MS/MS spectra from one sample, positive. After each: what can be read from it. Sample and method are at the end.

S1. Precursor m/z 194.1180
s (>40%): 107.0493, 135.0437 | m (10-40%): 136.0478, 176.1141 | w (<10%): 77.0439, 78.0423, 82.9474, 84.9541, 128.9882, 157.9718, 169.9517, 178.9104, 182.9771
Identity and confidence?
Composition C11H16NO2+; not identified further. This scan alone may not settle the call. It comes off at 5.8 min.
Candidates, with the chance of each: (4-carboxyphenyl)methyl-trimethylazanium, C[N+](C)(C)Cc1ccc(C(=O)O)cc1 as [M]+: 0.13; 2-phenyl-2-(trimethylazaniumyl)acetate, C[N+](C)(C)C(C(=O)[O-])c1ccccc1 as [M+H]+: 0.03; C[N+](C)(C)CC(=O)c1ccc(O)cc1 as [M]+ (in silico): 0.03; other: 0.81

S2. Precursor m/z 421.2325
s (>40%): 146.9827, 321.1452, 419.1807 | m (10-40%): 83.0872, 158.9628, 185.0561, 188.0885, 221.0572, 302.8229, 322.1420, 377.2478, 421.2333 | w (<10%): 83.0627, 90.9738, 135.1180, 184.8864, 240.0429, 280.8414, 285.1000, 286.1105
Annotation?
Composition C18H39NaO7P+; not identified further. This scan alone may not settle the call. It comes off at 6.5 min.

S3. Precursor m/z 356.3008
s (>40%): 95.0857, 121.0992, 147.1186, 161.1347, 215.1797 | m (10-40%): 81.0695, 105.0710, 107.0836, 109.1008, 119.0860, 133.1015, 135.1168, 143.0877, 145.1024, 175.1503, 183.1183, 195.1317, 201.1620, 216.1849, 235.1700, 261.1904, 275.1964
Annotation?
By mass alone: 135.1168 C10H15+, 119.0860 C9H11+, 109.1008 C8H13+, 95.0857 C7H11+, 81.0695 C6H9+. It comes off at 6.1 min.

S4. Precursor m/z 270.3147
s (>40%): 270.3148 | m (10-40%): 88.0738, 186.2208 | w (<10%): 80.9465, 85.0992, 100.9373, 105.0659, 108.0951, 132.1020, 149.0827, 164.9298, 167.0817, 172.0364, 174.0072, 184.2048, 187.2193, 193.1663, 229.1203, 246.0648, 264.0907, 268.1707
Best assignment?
Ion formula probably C18H40N+. It comes off at 6.1 min.

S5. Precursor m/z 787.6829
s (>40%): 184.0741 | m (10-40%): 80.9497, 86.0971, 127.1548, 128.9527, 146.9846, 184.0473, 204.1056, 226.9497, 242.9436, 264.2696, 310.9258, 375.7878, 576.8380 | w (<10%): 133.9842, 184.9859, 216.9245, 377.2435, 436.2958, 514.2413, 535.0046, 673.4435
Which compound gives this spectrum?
By mass alone: 86.0971 C5H12N+. It comes off at 6.3 min.

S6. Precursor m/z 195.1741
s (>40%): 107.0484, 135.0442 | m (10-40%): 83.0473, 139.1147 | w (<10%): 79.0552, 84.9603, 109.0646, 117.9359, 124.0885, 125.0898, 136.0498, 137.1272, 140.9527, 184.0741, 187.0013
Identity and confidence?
Fragments: 109.0646 C7H9O+, 79.0552 C6H7+. Likely formula C13H22O ([M+H]+, ion C13H23O+). Some main peaks are unassigned, so the spectrum may be mixed. It comes off at 6.2 min.

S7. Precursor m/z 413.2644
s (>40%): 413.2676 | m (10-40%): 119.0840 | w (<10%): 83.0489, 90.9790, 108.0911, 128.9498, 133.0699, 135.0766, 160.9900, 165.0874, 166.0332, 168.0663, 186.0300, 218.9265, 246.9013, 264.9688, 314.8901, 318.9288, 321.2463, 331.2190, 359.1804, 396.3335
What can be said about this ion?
Ion formula probably C24H38NaO4+. This scan alone may not settle the call. It comes off at 5.7 min.

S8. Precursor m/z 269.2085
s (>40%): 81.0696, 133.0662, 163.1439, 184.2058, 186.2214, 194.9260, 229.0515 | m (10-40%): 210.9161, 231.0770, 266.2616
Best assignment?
By mass alone: 163.1439 C7H19N2O2+. It comes off at 6.3 min.

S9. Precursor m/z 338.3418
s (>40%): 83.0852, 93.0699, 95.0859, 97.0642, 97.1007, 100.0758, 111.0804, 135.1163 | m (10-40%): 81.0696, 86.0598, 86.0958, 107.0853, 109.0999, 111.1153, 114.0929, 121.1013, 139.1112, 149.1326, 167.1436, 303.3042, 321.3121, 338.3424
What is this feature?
Main product ions: 97.1007 C7H13+, 83.0852 C6H11+. Likely formula C22H43NO ([M+H]+, ion C22H44NO+). It comes off at 6.4 min.

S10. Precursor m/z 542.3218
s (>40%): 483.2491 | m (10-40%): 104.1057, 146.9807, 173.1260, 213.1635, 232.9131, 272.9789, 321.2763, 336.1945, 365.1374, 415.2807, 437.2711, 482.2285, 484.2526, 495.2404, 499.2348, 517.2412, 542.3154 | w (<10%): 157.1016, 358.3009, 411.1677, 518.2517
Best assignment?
Composition C26H50NNaO7P+; not identified further. This scan alone may not settle the call. It comes off at 6.0 min.

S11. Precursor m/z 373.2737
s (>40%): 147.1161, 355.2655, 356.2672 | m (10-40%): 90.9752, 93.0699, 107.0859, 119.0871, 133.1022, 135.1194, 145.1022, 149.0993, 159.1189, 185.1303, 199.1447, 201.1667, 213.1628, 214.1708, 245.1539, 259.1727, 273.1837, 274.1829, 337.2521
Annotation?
Main product ions: 337.2521 C24H33O+, 147.1161 C11H15+, 133.1022 C10H13+, 107.0859 C8H11+. Composition C24H37O3+; not identified further. It comes off at 5.6 min.

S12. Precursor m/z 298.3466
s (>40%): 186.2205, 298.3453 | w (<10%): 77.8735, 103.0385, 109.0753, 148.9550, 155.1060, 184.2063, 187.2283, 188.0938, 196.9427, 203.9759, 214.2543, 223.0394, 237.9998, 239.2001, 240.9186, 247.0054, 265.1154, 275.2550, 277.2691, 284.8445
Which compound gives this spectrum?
Ion formula probably C20H44N+. It comes off at 5.8 min.

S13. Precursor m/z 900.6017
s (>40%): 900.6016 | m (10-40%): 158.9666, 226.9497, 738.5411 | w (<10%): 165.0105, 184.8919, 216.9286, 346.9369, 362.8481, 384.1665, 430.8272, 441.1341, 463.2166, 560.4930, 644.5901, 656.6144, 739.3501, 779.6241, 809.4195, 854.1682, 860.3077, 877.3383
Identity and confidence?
Ion formula probably C46H87NNaO14+. Another ion of the same compound would help confirm this. It comes off at 6.4 min.

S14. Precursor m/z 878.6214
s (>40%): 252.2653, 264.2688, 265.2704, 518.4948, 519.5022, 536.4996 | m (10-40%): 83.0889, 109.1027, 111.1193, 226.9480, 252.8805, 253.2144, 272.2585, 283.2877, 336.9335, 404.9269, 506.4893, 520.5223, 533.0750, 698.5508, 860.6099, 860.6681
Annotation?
Ion formula probably C46H88NO14+. This scan alone may not settle the call. It comes off at 6.4 min.

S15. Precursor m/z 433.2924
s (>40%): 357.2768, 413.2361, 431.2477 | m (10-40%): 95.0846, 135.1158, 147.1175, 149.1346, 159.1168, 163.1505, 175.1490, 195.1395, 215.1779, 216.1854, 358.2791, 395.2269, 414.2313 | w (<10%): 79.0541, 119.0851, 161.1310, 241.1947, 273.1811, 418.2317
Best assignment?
Composition C24H42NaO5+; not identified further. Another ion of the same compound would help confirm this. It comes off at 6.0 min.

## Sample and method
Sample origin: Cutibacterium acnes
Acquired on: maXis
Extract: methanol
Method: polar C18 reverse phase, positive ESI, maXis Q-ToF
Material: bacterial culture
Medium: fecal culture medium with bile salts
Time: 72 h anaerobic incubation
Strain: Propionibacterium acnes HL020PA1
Study: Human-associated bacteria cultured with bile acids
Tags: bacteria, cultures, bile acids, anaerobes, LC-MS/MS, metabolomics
